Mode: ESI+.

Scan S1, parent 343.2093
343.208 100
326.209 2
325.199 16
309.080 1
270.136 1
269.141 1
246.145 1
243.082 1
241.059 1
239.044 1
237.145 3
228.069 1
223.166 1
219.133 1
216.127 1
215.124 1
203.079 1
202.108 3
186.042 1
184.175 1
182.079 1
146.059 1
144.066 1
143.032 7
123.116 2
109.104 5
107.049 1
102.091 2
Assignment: Ion C16H32NaO6+, likely [M+Na]+ of C16H32O6; structure open. A better scan would help confirm this. Confidence 0.90. tR 221 s.
Peaks: 107.049: C7H7O+; 123.116: C9H15+; 143.032: C4H8NaO4+; 325.199: C16H30NaO5+ loss of H2O; 343.208: precursor

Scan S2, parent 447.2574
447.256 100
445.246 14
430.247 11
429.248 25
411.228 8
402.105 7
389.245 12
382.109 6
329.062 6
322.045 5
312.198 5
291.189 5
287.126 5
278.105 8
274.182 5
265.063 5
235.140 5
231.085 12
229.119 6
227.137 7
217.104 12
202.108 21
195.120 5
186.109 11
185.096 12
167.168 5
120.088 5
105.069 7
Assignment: Tentative composition C20H40NaO9+. A better scan would help confirm this. tR 210 s.

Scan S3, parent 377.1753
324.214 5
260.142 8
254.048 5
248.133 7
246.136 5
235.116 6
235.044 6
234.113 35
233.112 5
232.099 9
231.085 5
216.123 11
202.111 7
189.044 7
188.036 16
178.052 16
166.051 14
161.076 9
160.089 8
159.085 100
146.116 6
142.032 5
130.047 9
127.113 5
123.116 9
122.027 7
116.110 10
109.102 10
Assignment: Ion C16H29N2O6S+, likely [M+H]+ of C16H28N2O6S; structure open. Likely class: Carboxylic acids and derivatives. A better scan would help confirm this. Confidence 0.85. tR 209 s.
Candidates for C16H28N2O6S [M+H]+, with the chance of each: CCCCCC(=O)CCSCC(NC(=O)CCC(N)C(=O)O)C(=O)O (in silico) 15%; other 85%
Peaks: 109.102: C8H13+; 122.027: C3H8NO2S+; 123.116: C9H15+; 127.113: C8H15O+; 142.032: C6H8NOS+; 159.085: C8H15OS+; 161.076: C6H13N2OS+; 166.051: C8H8NO3+; 216.123: C10H18NO4+; 231.085: C14H15OS+; 232.099: C13H14NO3+; 233.112: C13H17N2S+; 234.113: C13H16NO3+; 246.136: C11H20NO5+; 248.133: C11H22NO3S+

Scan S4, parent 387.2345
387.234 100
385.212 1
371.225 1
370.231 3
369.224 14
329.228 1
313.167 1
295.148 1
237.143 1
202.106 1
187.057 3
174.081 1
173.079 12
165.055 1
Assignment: Ion C18H36NaO7+, likely [M+Na]+ of C18H36O7; structure open. Likely class: Fatty Acyls. A better scan would help confirm this. Confidence 0.93. tR 227 s.
Candidates for C18H36O7 [M+Na]+, with the chance of each: [(2R,3R,4R,5S)-2,3,4,5,6-pentahydroxyhexyl] dodecanoate, CCCCCCCCCCCC(=O)OCC(O)C(O)C(O)C(O)CO 14%; CCCCCCCCCCCC(=O)OC(CO)C(O)C(O)C(O)CO 13%; CCCCCCCCCCCC(=O)OC(C(O)CO)C(O)C(O)CO 5%; other 68%
Peaks: 165.055: C9H9O3+; 173.079: C6H14NaO4+; 369.224: C18H34NaO6+ loss of H2O; 387.234: precursor

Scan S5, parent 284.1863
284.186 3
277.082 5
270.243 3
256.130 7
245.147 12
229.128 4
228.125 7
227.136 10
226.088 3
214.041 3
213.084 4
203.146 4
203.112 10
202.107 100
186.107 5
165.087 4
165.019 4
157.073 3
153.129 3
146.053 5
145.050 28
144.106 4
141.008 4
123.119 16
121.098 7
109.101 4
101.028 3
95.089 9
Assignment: Tentative composition C15H26NO4+. Confidence 0.60. tR 225 s.
Peaks: 145.050: C6H9O4+; 202.107: C9H16NO4+ loss of C6H10; 228.125: C11H18NO4+ loss of C4H8; 284.186: precursor

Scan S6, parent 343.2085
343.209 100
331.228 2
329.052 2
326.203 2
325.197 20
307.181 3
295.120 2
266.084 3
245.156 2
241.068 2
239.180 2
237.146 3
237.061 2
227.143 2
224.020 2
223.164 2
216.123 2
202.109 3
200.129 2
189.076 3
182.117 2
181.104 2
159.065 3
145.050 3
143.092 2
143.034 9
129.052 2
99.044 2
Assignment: Ion formula C16H32NaO6+; adduct and structure open. A better scan would help confirm this. tR 222 s.

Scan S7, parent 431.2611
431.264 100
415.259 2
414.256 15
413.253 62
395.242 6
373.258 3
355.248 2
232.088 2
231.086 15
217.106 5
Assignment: Ion C20H40NaO8+, likely [M+Na]+ of C20H40O8; structure open. A better scan would help confirm this. Confidence 0.91. tR 231 s.
Peaks: 217.106: C8H18NaO5+; 413.253: C20H38NaO7+ loss of H2O; 431.264: precursor

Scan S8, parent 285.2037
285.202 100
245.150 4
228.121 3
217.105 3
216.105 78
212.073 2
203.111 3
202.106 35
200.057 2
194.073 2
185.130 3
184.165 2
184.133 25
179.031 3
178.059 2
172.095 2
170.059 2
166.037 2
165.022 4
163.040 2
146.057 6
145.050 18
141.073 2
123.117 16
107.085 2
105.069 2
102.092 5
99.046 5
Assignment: Formula: undetermined. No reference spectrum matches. tR 212 s.

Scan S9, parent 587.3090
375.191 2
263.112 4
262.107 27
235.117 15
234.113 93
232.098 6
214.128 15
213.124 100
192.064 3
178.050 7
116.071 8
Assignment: Tentative composition C30H43N4O8+. This ion alone may not settle the call. Confidence 0.65. tR 241 s.
Peaks: 116.071: C5H10NO2+; 178.050: C9H8NO3+; 213.124: C10H17N2O3+; 232.098: C13H14NO3+; 234.113: C13H16NO3+; 262.107: C14H16NO4+

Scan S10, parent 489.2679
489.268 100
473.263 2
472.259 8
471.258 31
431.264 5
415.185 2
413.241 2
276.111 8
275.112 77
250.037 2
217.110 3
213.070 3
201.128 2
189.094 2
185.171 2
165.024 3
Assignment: Tentative composition C22H42NaO10+. Confidence 0.50. tR 239 s.
Peaks: 275.112: C10H20NaO7+; 471.258: C22H40NaO9+ loss of H2O; 489.268: precursor

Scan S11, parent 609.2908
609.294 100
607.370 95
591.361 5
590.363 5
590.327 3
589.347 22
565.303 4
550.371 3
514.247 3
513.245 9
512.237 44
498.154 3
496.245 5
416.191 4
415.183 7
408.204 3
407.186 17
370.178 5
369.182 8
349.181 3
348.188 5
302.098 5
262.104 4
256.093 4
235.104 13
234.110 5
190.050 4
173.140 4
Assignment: Tentative composition C30H42N4NaO8+. A better scan would help confirm this. tR 241 s.

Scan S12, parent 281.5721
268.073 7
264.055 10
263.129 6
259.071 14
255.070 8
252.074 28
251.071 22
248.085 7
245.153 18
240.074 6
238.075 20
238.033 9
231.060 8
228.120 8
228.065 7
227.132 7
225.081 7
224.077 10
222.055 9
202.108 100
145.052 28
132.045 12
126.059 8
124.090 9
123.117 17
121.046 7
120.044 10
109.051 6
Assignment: Formula: undetermined. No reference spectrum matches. tR 232 s.

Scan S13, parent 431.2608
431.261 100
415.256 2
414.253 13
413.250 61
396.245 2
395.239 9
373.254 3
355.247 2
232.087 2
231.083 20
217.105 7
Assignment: Ion C20H40NaO8+, likely [M+Na]+ of C20H40O8; structure open. A better scan would help confirm this. Confidence 0.90. tR 232 s.
Peaks: 217.105: C8H18NaO5+; 231.083: C8H16NaO6+; 413.250: C20H38NaO7+ loss of H2O; 431.261: precursor

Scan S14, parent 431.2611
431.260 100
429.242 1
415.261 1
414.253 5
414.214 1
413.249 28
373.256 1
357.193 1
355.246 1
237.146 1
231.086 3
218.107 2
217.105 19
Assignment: Tentative composition C20H40NaO8+. A better scan would help confirm this. tR 229 s.

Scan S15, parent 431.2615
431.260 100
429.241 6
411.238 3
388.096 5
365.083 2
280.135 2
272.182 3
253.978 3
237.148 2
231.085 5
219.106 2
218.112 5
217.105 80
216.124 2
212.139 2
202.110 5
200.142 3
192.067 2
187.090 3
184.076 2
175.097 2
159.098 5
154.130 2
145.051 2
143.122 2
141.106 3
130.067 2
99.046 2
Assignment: Ion C20H40NaO8+, likely [M+Na]+ of C20H40O8; structure open. A better scan would help confirm this. Confidence 0.73. tR 225 s.
Peaks: 217.105: C8H18NaO5+; 231.085: C8H16NaO6+; 431.260: precursor

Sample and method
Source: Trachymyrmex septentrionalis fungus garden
Instrument: maXis
Method: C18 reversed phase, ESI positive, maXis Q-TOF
Extract: dichloromethane:methanol 2:1
Material: fungus garden
Dataset: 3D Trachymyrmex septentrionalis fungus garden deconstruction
